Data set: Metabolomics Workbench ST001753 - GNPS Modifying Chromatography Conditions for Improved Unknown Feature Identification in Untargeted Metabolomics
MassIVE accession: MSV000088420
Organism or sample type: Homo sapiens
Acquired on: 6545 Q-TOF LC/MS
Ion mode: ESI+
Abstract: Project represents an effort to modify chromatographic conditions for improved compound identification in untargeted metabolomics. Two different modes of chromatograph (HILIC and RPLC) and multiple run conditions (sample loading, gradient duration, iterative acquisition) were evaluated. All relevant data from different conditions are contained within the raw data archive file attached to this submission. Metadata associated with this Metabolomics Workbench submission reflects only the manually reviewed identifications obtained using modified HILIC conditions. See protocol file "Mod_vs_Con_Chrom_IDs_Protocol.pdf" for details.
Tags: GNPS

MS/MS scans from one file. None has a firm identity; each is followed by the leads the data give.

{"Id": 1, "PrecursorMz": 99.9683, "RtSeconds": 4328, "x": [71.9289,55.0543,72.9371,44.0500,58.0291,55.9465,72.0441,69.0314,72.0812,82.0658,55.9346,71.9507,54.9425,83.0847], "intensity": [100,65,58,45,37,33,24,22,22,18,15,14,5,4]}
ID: No confident match or formula.

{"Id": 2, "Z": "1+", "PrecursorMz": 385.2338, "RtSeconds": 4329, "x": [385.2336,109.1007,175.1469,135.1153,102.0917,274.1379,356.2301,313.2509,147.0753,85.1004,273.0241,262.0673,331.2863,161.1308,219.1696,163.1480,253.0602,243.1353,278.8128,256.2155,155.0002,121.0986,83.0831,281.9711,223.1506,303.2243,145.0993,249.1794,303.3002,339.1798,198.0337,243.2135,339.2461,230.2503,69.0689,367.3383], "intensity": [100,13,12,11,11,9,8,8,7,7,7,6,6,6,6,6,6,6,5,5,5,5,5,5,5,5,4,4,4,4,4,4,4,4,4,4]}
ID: Small ions: 163.1480 C12H19+, 147.0753 C5H11N2O3+, 109.1007 C8H13+, 85.1004 C6H13+, 69.0689 C5H9+.

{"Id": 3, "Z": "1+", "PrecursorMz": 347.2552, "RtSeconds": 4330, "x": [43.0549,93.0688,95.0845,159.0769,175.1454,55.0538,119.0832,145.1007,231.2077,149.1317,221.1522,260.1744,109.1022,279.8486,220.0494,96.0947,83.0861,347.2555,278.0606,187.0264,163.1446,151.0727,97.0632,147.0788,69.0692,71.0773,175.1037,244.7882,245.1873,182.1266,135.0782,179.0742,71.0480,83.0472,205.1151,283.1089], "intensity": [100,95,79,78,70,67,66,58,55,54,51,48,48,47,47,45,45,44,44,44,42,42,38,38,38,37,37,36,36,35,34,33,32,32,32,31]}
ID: Ranked ion formulas (unconfirmed): C20H36NaO3+, score 0.09. Small ions: 145.1007 C11H13+, 109.1022 C8H13+, 83.0861 C6H11+, 69.0692 C5H9+, 55.0538 C4H7+, 43.0549 C3H7+.

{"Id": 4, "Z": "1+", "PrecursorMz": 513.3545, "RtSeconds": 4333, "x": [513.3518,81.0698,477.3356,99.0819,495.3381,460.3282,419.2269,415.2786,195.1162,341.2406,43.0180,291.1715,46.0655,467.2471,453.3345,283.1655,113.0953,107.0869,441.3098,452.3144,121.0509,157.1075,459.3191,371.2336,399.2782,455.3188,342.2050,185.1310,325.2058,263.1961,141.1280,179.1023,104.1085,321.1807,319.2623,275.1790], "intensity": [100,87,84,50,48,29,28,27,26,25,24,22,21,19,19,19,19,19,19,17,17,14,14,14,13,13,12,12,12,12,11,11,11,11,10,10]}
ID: Best ion formula, uncertain: C27H49N2O7+.
Peak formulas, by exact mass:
  43.0180 C2H3O+
  46.0655 C2H8N+
  81.0698 C6H9+
  113.0953 C7H13O+
  121.0509 C7H7NO+•
  141.1280 C9H17O+
  179.1023 C6H15N2O4+
  185.1310 C14H17+
  195.1162 C15H15+
  263.1961 C12H27N2O4+
  275.1790 C21H23+
  283.1655 C14H23N2O4+
  319.2623 C21H35O2+
  341.2406 C18H33N2O4+
  342.2050 C18H30O6+•
  399.2782 C25H37NO3+•
  415.2786 C21H39N2O6+ (C6H10O lost)
  441.3098 C27H41N2O3+ (H8O4 lost)
  452.3144 C26H44O6+•
  453.3345 C25H45N2O5+ (C2H4O2 lost)
  459.3191 C27H43N2O4+ (3 H2O lost)
  460.3282 C24H46NO7+ (C3H3N lost)
  513.3518 precursor

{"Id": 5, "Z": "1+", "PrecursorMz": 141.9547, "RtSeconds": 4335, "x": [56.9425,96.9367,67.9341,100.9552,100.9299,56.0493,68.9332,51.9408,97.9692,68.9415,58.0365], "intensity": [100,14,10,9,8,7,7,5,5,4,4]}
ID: Likely inorganic or metal-containing ion.

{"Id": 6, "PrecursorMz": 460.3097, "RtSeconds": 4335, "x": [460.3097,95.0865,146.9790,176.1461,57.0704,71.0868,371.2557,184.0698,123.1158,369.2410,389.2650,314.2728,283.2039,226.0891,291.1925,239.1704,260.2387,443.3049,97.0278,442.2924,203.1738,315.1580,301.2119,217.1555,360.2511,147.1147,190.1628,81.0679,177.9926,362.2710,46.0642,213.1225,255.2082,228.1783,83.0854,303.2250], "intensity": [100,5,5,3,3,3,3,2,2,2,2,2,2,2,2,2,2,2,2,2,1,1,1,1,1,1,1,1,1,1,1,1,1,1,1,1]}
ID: Small ions: 95.0865 C7H11+, 83.0854 C6H11+, 57.0704 C4H9+, 46.0642 C2H8N+.

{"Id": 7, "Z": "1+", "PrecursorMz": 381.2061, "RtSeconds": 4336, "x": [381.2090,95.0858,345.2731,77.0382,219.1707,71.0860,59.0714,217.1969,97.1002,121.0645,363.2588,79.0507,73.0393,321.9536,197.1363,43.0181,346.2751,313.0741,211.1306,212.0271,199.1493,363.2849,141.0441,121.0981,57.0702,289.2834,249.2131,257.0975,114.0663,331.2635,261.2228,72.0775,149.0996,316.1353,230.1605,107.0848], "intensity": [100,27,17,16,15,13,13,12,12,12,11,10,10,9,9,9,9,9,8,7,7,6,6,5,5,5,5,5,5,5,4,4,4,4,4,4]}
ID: Small ions: 97.1002 C7H13+, 95.0858 C7H11+, 77.0382 C6H5+, 73.0393 C2H5N2O+, 71.0860 C5H11+, 57.0702 C4H9+, 43.0181 C2H3O+.

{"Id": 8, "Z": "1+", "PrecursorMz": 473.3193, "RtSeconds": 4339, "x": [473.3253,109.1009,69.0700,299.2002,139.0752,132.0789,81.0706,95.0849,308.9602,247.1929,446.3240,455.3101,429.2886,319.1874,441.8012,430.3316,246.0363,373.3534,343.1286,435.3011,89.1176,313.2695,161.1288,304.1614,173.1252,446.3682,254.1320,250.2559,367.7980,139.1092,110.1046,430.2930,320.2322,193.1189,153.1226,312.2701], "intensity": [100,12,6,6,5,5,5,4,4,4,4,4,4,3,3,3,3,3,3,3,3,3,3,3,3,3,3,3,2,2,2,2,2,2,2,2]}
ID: Losses from the precursor: H2O to 455.3101. Small ions: 109.1009 C8H13+, 95.0849 C7H11+, 81.0706 C6H9+, 69.0700 C5H9+.

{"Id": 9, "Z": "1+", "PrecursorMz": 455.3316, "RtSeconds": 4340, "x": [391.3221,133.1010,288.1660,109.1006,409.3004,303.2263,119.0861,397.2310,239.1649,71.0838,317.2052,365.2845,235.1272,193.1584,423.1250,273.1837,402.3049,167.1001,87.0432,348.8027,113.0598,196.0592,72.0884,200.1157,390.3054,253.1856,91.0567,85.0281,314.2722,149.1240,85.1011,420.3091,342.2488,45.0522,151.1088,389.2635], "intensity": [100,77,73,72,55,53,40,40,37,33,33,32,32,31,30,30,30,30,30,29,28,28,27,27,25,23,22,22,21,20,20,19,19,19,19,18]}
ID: Small ions: 133.1010 C10H13+, 119.0861 C9H11+, 109.1006 C8H13+, 87.0432 C4H7O2+, 85.1011 C6H13+, 85.0281 C4H5O2+.

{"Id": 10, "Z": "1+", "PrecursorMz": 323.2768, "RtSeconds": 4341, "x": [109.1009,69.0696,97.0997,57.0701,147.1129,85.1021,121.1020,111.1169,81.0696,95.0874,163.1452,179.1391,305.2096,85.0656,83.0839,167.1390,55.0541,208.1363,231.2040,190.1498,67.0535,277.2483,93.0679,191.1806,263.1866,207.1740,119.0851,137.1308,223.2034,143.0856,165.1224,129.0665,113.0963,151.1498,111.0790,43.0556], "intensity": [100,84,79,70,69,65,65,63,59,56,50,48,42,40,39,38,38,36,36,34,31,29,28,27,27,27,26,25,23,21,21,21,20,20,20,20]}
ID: Small ions: 121.1020 C9H13+, 119.0851 C9H11+, 111.1169 C8H15+, 109.1009 C8H13+, 85.1021 C6H13+, 85.0656 C5H9O+, 81.0696 C6H9+, 69.0696 C5H9+, 57.0701 C4H9+, 55.0541 C4H7+.

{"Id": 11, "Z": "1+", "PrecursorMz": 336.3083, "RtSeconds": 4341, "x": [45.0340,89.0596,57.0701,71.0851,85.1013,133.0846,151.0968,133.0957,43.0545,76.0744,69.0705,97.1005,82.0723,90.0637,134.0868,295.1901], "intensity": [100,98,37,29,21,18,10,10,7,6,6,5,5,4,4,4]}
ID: Small ions: 97.1005 C7H13+, 89.0596 C4H9O2+, 85.1013 C6H13+, 76.0744 C3H10NO+, 71.0851 C5H11+, 69.0705 C5H9+, 57.0701 C4H9+, 45.0340 C2H5O+, 43.0545 C3H7+.

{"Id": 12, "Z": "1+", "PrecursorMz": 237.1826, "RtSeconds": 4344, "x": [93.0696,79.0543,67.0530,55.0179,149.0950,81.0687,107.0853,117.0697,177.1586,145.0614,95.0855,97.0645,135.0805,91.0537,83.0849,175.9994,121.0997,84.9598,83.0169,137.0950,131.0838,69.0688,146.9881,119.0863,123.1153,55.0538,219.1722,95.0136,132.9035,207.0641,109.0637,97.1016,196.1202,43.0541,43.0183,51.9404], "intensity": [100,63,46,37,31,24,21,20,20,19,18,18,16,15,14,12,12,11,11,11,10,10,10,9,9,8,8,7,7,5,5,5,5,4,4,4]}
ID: Small ions: 93.0696 C7H9+, 91.0537 C7H7+, 83.0849 C6H11+, 69.0688 C5H9+, 55.0538 C4H7+.

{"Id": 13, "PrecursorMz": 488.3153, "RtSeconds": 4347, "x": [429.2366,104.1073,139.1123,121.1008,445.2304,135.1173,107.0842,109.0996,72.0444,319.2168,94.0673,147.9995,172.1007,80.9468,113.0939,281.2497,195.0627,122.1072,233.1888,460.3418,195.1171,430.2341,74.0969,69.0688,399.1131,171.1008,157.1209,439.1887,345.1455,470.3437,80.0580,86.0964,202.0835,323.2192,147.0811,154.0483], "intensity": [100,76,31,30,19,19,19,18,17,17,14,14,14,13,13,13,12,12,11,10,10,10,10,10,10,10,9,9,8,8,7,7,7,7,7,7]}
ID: Small ions: 139.1123 C9H15O+, 135.1173 C10H15+, 121.1008 C9H13+, 104.1073 C5H14NO+, 86.0964 C5H12N+, 74.0969 C4H12N+, 72.0444 C3H6NO+, 69.0688 C5H9+.

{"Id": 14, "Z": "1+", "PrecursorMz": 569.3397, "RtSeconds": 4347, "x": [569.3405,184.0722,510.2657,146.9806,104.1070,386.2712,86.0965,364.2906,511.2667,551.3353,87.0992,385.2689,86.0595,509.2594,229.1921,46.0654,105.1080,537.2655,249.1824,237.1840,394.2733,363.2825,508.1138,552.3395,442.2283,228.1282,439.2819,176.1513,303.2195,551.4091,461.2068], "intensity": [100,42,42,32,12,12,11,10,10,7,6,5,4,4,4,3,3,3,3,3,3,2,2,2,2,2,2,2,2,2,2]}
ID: Losses from the precursor: C3H9N to 510.2657. Small ions: 104.1070 C5H14NO+, 86.0965 C5H12N+, 86.0595 C4H8NO+, 46.0654 C2H8N+.

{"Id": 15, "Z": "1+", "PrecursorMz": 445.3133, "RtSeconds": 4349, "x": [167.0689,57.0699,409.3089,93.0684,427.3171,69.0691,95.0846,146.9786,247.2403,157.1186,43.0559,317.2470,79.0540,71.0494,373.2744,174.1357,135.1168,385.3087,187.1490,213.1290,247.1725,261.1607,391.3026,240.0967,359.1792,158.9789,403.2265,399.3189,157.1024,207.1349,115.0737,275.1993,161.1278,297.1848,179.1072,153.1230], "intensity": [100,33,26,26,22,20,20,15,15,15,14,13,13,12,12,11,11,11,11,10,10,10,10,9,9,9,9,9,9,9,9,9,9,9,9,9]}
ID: Small ions: 135.1168 C10H15+, 79.0540 C6H7+, 69.0691 C5H9+, 57.0699 C4H9+.

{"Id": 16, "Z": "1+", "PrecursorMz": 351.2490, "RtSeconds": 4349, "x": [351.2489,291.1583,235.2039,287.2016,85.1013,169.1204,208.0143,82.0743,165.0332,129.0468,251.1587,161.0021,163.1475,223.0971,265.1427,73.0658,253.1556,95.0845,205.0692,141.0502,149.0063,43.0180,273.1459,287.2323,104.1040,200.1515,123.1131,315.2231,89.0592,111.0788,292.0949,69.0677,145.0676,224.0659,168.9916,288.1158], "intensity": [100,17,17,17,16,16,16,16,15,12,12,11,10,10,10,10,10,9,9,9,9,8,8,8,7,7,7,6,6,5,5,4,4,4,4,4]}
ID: Losses from the precursor: CH2O2 + H2O to 287.2323. Small ions: 89.0592 C4H9O2+, 85.1013 C6H13+, 73.0658 C4H9O+, 43.0180 C2H3O+.
